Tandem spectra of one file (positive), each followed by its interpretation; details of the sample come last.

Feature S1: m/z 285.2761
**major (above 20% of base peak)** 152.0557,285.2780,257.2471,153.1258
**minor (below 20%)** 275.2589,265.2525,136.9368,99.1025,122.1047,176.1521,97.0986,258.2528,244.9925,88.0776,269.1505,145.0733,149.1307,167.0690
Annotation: Tentative composition C18H37O2+. A better scan would help confirm this. Much of the strong signal is not assigned to this ion. Eluted at 0.8 min.

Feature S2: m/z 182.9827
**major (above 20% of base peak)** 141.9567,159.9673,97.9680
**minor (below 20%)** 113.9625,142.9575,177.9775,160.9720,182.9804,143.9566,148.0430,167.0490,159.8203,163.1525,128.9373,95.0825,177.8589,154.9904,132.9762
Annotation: Likely inorganic or metal-containing ion. Eluted at 0.9 min.

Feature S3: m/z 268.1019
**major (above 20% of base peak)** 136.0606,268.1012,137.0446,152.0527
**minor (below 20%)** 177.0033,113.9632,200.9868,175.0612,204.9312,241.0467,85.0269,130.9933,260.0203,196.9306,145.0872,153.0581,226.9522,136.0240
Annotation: Likely formula C10H13N5O4 ([M+H]+, ion C10H14N5O4+). A better scan would help confirm this. Eluted at 1.0 min.
Assigned peaks: 137.0446: C5H5N4O+ | 145.0872: C7H13O3+ | 175.0612: C8H7N4O+ (C2H7NO3 lost) | 268.1012: precursor

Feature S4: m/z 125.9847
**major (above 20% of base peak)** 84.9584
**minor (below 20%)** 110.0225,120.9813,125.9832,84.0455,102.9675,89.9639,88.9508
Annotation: Likely inorganic or metal-containing ion. Eluted at 0.8 min.

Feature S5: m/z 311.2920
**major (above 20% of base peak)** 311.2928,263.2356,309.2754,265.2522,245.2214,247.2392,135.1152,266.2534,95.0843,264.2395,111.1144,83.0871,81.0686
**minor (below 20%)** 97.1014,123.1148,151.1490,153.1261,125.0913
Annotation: Tentatively the lipid FA 18:1 ethyl ester (C20H38O2, [M+H]+). Eluted at 0.7 min.

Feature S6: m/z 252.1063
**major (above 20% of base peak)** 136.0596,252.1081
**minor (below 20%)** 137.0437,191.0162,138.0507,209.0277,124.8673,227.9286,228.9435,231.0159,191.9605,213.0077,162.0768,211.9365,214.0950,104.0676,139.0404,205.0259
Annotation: Likely formula C10H13N5O3 ([M+H]+, ion C10H14N5O3+). A better scan would help confirm this. Eluted at 0.9 min.
Structure candidates for C10H13N5O3 [M+H]+, most likely first: cordycepin, Nc1ncnc2c1ncn2C1OC(CO)CC1O: 23% | Oxetanocin A, Nc1ncnc2c1ncn2C1OC(CO)C1CO: 3% | 5'-deoxyadenosine, CC1OC(n2cnc3c(N)ncnc32)C(O)C1O: 3% | something else: 71%
Assigned peaks: 139.0404: C7H7O3+ | 162.0768: C7H8N5+ (C3H6O3 lost) | 214.0950: C7H12N5O3+ (C3H2 lost) | 252.1081: precursor

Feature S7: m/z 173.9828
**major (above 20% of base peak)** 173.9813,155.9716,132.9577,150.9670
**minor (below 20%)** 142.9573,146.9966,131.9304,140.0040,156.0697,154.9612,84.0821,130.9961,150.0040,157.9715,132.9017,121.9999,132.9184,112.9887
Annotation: Neutral losses: H2O to 155.9716. No formula scored well. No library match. Eluted at 1.0 min.

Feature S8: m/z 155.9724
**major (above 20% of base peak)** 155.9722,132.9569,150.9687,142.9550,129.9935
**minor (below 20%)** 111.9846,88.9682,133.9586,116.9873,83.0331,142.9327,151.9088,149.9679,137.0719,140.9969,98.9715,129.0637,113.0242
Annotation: Likely inorganic or metal-containing ion. Eluted at 1.0 min.

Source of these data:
Species: Mus musculus
Mass spectrometer: maXis
Sample: extract: ethanol-water (9:1); treatment: normal chow diet; time: 11 months; method: reverse phase C18, ESI positive, maXis Impact HD; material: feces; health: NASH,lean, adenomas; antibiotics: none; genotype: wild type; strain: C57Bl/6
Data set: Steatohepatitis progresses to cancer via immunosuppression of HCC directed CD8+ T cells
